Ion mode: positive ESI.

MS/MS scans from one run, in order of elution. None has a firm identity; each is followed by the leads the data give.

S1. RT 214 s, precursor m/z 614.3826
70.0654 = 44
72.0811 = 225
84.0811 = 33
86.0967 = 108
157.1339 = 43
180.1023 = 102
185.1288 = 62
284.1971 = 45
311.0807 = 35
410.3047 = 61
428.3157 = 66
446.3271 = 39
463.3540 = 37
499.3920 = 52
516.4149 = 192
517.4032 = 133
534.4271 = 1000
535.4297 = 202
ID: Mass differences fit SO3 to 534.4271. Low-mass fragments fit 86.0967 C5H12N+, 72.0811 C4H10N+. No confident formula. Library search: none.

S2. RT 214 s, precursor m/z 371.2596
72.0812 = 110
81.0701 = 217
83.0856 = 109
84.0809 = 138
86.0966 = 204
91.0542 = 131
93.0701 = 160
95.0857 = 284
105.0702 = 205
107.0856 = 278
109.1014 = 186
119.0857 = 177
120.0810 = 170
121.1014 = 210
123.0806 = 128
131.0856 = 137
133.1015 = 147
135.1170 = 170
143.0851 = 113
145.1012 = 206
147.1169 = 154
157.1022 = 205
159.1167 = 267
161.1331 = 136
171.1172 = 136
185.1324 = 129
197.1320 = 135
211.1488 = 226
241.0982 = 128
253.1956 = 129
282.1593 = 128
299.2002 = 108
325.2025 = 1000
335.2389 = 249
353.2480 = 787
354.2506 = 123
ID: Mass differences fit H2O to 353.2480, 2 H2O to 335.2389. Low-mass fragments fit 171.1172 C13H15+, 161.1331 C12H17+, 159.1167 C12H15+, 157.1022 C12H13+, 147.1169 C11H15+, 145.1012 C11H13+, 143.0851 C11H11+, 135.1170 C10H15+, 133.1015 C10H13+, 131.0856 C10H11+, 121.1014 C9H13+, 120.0810 C8H10N+, 119.0857 C9H11+, 109.1014 C8H13+, 107.0856 C8H11+, 105.0702 C8H9+, 95.0857 C7H11+, 93.0701 C7H9+, 91.0542 C7H7+, 86.0966 C5H12N+, 84.0809 C5H10N+, 83.0856 C6H11+, 81.0701 C6H9+, 72.0812 C4H10N+. No confident formula. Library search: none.

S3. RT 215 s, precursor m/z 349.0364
67.0546 = 423 C5H7+
69.0704 = 337 C5H9+
71.0497 = 194 C4H7O+
79.0545 = 252 C6H7+
81.0701 = 770 C6H9+
83.0858 = 190 C6H11+
84.0810 = 190 C5H10N+
85.0649 = 244 C5H9O+
91.0544 = 142 C7H7+
93.0700 = 603 C7H9+
95.0856 = 791 C7H11+
97.1012 = 173
99.0803 = 179 C6H11O+
105.0700 = 232 C8H9+
107.0857 = 611 C8H11+
109.1013 = 396 C8H13+
119.0856 = 199 C9H11+
121.1014 = 876 C9H13+
125.0964 = 189 C8H13O+
131.0858 = 141 C10H11+
133.1016 = 282 C10H13+
135.1170 = 638
139.1118 = 204
142.0865 = 316 C7H12NO2+
145.1016 = 166
147.1171 = 301
149.0965 = 148 C10H13O+ (loss of C2HKN4O3S)
149.1328 = 320
159.1170 = 199
161.1327 = 164
180.1020 = 291 C10H14NO2+ (loss of C2KN3O2S)
219.1164 = 202
224.0922 = 581 C11H14NO4+ (loss of CKN3S)
259.2063 = 285
277.2159 = 1000
295.2279 = 334
ID: The ion is C12H14KN4O4S+. Likely class: Benzene and substituted derivatives. Another ion of the same compound would help confirm this. Confidence 0.92.

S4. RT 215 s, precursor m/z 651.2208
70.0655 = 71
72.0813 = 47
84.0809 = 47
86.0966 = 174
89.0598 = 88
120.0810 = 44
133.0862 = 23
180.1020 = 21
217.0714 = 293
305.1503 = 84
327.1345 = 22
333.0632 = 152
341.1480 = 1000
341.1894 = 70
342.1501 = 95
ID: Low-mass fragments fit 89.0598 C4H9O2+, 86.0966 C5H12N+, 70.0655 C4H8N+. No confident formula. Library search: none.

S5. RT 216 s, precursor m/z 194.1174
58.0657 = 175 C3H8N+ (loss of C8H8O2)
89.0597 = 29
107.0494 = 33 C7H7O+ (loss of C4H9NO)
133.1015 = 19
135.0442 = 546 C8H7O2+ (loss of C3H9N)
136.0476 = 28
148.0755 = 12
170.9729 = 22
194.1178 = 1000 C11H16NO2+ precursor
ID: [M]+ of C11H16NO2; best candidate, uncertain: (4-carboxyphenyl)methyl-trimethylazanium, C[N+](C)(C)Cc1ccc(C(=O)O)cc1. Confidence 0.56.
Possible structures for C11H16NO2 [M]+ (probability): 0.56 (4-carboxyphenyl)methyl-trimethylazanium, C[N+](C)(C)Cc1ccc(C(=O)O)cc1; 0.06 (3-carboxyphenyl)methyl-trimethylazanium, C[N+](C)(C)Cc1cccc(C(=O)O)c1; 0.38 other

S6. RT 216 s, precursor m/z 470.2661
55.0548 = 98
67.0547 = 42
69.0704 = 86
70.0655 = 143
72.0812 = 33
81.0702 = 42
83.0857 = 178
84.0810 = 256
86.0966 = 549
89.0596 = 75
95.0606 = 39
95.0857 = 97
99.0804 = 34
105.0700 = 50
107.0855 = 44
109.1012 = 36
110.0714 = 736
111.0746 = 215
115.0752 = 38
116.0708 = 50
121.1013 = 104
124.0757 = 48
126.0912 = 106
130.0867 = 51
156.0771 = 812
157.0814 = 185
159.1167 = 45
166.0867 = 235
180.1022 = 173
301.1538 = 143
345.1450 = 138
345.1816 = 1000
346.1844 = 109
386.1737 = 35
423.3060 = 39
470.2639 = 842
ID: Low-mass fragments fit 130.0867 C6H12NO2+, 121.1013 C9H13+, 105.0700 C8H9+, 95.0857 C7H11+, 89.0596 C4H9O2+, 86.0966 C5H12N+, 84.0810 C5H10N+, 83.0857 C6H11+, 70.0655 C4H8N+, 69.0704 C5H9+, 55.0548 C4H7+. No confident formula. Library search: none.

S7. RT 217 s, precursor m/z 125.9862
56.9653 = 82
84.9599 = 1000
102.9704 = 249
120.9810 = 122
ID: Probably not a sample metabolite as such: calcium adduct ion, CaC3H4NO2+. Confidence 0.65.

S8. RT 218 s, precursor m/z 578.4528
70.0655 = 42 C4H8N+
72.0812 = 45 C4H10N+
84.0810 = 44 C5H10N+
86.0967 = 77 C5H12N+
100.0757 = 14
110.0714 = 15
114.0915 = 78 C6H12NO+
116.0707 = 13
120.0812 = 14
171.1497 = 44 C9H19N2O+
188.1761 = 34 C9H22N3O+
412.3208 = 18
430.3314 = 56 C27H44NO3+ (loss of C6H16N2O2)
448.3432 = 542 C27H46NO4+ (loss of C6H14N2O)
449.3447 = 77
515.1308 = 13
560.4429 = 31 C33H58N3O4+ (loss of H2O)
561.4318 = 15
578.4539 = 1000 C33H60N3O5+ precursor
ID: [M+H]+ of C33H59N3O5; best candidate, uncertain: CC(=O)NCCCCNCCCNC(=O)CCC(C)C1CCC2C3C(O)C(O)C4CC(O)CCC4(C)C3CCC12C. Likely class: Steroids and steroid derivatives. Confidence 0.53.
Possible structures for C33H59N3O5 [M+H]+ (probability): 0.53 CC(=O)NCCCCNCCCNC(=O)CCC(C)C1CCC2C3C(O)C(O)C4CC(O)CCC4(C)C3CCC12C; 0.05 N-acetyl-spermidine-CA, CC(=O)NCCCCNCCCNC(=O)CCC(C)C1CCC2C3C(O)CC4CC(O)CCC4(C)C3CC(O)C12C; 0.42 other

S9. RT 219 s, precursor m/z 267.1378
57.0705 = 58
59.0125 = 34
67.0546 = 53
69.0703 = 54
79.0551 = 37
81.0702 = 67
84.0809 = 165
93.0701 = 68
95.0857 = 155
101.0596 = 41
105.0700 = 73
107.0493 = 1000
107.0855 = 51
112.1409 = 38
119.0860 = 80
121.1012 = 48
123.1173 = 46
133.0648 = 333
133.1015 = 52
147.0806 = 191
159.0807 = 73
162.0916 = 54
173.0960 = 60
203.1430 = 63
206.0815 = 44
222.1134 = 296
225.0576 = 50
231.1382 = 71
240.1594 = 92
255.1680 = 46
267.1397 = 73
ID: Low-mass fragments fit 133.1015 C10H13+, 119.0860 C9H11+, 107.0855 C8H11+, 105.0700 C8H9+, 95.0857 C7H11+, 93.0701 C7H9+, 84.0809 C5H10N+, 81.0702 C6H9+, 69.0703 C5H9+, 67.0546 C5H7+, 57.0705 C4H9+. No confident formula. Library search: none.

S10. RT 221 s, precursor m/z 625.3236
70.0654 = 383 C4H8N+
72.0811 = 221 C4H10N+
84.0811 = 99 C5H10N+
86.0967 = 456 C5H12N+
102.0547 = 60 C4H8NO2+
118.1003 = 62
120.0811 = 91 C8H10N+
124.0759 = 194 C7H10NO+
130.0865 = 62 C6H12NO2+
136.0761 = 119 C8H10NO+
138.0917 = 281 C8H12NO+
166.0865 = 118 C9H12NO2+
180.1019 = 302 C10H14NO2+
213.1265 = 62
280.1231 = 63
283.1471 = 62 C22H19+
299.1390 = 123 C17H19N2O3+
301.1545 = 279 C17H21N2O3+
303.1703 = 76 C17H23N2O3+
313.3144 = 57
315.1704 = 87 C18H23N2O3+
343.1657 = 230 C19H23N2O4+
344.1704 = 127 C16H26NO7+
345.1426 = 72
359.1613 = 224 C19H23N2O5+
377.1712 = 1000 C19H25N2O6+
378.1798 = 66 C22H24N3O3+
464.2179 = 95 C26H30N3O5+ (loss of C7H15NO3)
466.2349 = 84 C26H32N3O5+ (loss of C7H13NO3)
467.2375 = 548 C23H35N2O8+ (loss of C10H10N2)
468.2434 = 269
470.2290 = 349 C25H32N3O6+ (loss of C8H13NO2)
482.2281 = 97 C26H32N3O6+ (loss of C7H13NO2)
500.2385 = 948 C26H34N3O7+ (loss of C7H11NO)
501.2438 = 85
592.3216 = 82
ID: Ion C33H45N4O8+, likely [M+H]+ of C33H44N4O8; structure open. Likely class: Tetrapyrroles and derivatives. Confidence 0.77.

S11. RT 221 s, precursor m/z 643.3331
70.0655 = 324 C4H8N+
72.0812 = 242 C4H10N+
84.0811 = 193 C5H10N+
86.0968 = 653 C5H12N+
91.0539 = 54 C7H7+
110.0712 = 83 C5H8N3+
120.0807 = 194 C8H10N+
124.0757 = 63 C7H10NO+
128.0715 = 90 C6H10NO2+
136.0745 = 59
147.0652 = 71 C6H11O4+
163.0608 = 328
180.1021 = 120 C10H14NO2+
188.0689 = 76
196.0988 = 51
291.1461 = 65 C14H19N4O3+
293.7874 = 50
301.1532 = 110 C17H21N2O3+
313.1520 = 245 C13H21N4O5+
329.1470 = 100 C13H21N4O6+
333.0633 = 1000 C17H9N4O4+
335.1373 = 917
336.1407 = 78
343.1662 = 67 C19H23N2O4+
359.1605 = 96 C19H23N2O5+
377.1712 = 660 C19H25N2O6+
393.1709 = 51 C24H25O5+
470.2300 = 328 C25H32N3O6+ (loss of C8H15NO3)
474.2048 = 56
500.2393 = 560 C26H34N3O7+ (loss of C7H13NO2)
586.1771 = 53
599.2844 = 604 C31H41N3O9+•
ID: Best ion formula, uncertain: C33H47N4O9+. Another ion of the same compound would help confirm this. Confidence 0.66.

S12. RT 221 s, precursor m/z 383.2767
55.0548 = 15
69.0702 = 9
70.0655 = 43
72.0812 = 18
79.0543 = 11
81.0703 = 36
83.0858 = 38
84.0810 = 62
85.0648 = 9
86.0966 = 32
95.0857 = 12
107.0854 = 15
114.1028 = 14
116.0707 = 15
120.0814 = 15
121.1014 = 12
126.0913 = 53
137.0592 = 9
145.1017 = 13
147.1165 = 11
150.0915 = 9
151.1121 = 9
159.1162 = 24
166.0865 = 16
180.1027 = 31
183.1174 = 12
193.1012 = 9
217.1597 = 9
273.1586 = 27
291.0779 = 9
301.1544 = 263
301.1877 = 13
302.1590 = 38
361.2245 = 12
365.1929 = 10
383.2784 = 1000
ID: Low-mass fragments fit 159.1162 C12H15+, 145.1017 C11H13+, 120.0814 C8H10N+, 116.0707 C5H10NO2+, 107.0854 C8H11+, 86.0966 C5H12N+, 84.0810 C5H10N+, 83.0858 C6H11+, 81.0703 C6H9+, 72.0812 C4H10N+, 70.0655 C4H8N+, 55.0548 C4H7+. No confident formula. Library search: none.

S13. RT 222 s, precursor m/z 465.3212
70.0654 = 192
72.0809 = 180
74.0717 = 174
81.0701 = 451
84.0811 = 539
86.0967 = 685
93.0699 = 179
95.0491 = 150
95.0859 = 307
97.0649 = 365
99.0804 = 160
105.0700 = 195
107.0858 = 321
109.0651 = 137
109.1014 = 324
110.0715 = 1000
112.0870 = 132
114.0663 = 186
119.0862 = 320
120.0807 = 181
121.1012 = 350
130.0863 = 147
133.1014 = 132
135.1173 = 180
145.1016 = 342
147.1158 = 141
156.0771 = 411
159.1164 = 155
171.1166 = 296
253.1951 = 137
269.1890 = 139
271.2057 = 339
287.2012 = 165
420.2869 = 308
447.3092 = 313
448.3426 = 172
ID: Mass differences fit H2O to 447.3092. Low-mass fragments fit 171.1166 C13H15+, 159.1164 C12H15+, 145.1016 C11H13+, 135.1173 C10H15+, 133.1014 C10H13+, 121.1012 C9H13+, 120.0807 C8H10N+, 119.0862 C9H11+, 109.1014 C8H13+, 109.0651 C7H9O+, 107.0858 C8H11+, 105.0700 C8H9+, 95.0859 C7H11+, 93.0699 C7H9+, 86.0967 C5H12N+, 84.0811 C5H10N+, 81.0701 C6H9+, 74.0717 C2H8N3+, 72.0809 C4H10N+, 70.0654 C4H8N+. No confident formula. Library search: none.

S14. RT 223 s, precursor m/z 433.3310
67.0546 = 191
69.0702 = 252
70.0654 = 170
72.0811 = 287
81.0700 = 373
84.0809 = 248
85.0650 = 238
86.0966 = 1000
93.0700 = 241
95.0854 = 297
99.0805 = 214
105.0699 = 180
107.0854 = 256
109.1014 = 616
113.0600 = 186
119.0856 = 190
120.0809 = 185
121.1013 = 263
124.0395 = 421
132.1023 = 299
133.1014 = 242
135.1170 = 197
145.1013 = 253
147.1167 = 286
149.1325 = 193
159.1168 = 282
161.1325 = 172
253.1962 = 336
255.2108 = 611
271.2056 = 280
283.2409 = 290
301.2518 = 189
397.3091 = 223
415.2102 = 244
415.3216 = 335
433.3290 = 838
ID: Mass differences fit H2O to 415.3216, 2 H2O to 397.3091. Low-mass fragments fit 161.1325 C12H17+, 159.1168 C12H15+, 149.1325 C11H17+, 147.1167 C11H15+, 145.1013 C11H13+, 135.1170 C10H15+, 133.1014 C10H13+, 132.1023 C6H14NO2+, 121.1013 C9H13+, 120.0809 C8H10N+, 119.0856 C9H11+, 113.0600 C6H9O2+, 109.1014 C8H13+, 107.0854 C8H11+, 105.0699 C8H9+, 95.0854 C7H11+, 93.0700 C7H9+, 86.0966 C5H12N+, 84.0809 C5H10N+, 81.0700 C6H9+, 72.0811 C4H10N+, 70.0654 C4H8N+, 69.0702 C5H9+, 67.0546 C5H7+. No confident formula. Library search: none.

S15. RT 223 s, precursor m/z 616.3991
72.0811 = 141 C4H10N+
112.0758 = 24
112.1118 = 22
394.3108 = 68 C19H44N3O3S+
412.3213 = 62
430.3323 = 39
465.3767 = 21
483.3954 = 35
500.4216 = 57
501.4059 = 97
518.4321 = 1000 C31H56N3O3+ (loss of H2O4S)
519.4316 = 192
536.4428 = 948 C31H58N3O4+ (loss of SO3)
537.4462 = 147
616.3985 = 22 C31H58N3O7S+ precursor
ID: Ion C31H58N3O7S+, likely [M+H]+ of C31H57N3O7S; structure open. Likely class: Steroids and steroid derivatives. Confidence 0.87.
Possible structures for C31H57N3O7S [M+H]+ (probability): 0.07 CC(CCC(=O)NCCCCNCCCN)C1CCC2C3C(O)CC4CC(OS(=O)(=O)O)CCC4(C)C3CC(O)C12C (in silico); 0.07 CC(CCC(=O)NCCCNCCCCN)C1CCC2C3C(O)CC4CC(OS(=O)(=O)O)CCC4(C)C3CC(O)C12C (in silico); 0.86 other

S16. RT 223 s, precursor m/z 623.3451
70.0656 = 23
86.0965 = 34
140.0706 = 49 C7H10NO2+
148.0759 = 34
164.0707 = 31
166.0865 = 50 C9H12NO2+
167.0915 = 21
180.1022 = 55 C10H14NO2+
255.1129 = 26
271.1080 = 35
271.1432 = 20
287.1385 = 32
299.1388 = 148 C17H19N2O3+
301.1546 = 77 C17H21N2O3+
303.1699 = 36
311.1372 = 26
312.1414 = 41
313.1526 = 37
314.1579 = 25
335.1996 = 35
340.1377 = 33
343.1657 = 214 C19H23N2O4+
344.1732 = 139 C19H24N2O4+•
348.2068 = 36
373.1748 = 32
394.2130 = 84 C23H28N3O3+
438.2006 = 64 C24H28N3O5+ (loss of C10H19NO2)
452.2168 = 28
453.2198 = 38
463.2047 = 25
466.2343 = 1000 C26H32N3O5+ (loss of C8H15NO2)
467.2405 = 411
468.2491 = 139 C26H34N3O5+ (loss of C8H13NO2)
591.3186 = 249 C33H43N4O6+ (loss of CH4O)
592.3234 = 63
ID: Best ion formula, uncertain: C34H47N4O7+. Confidence 0.66.
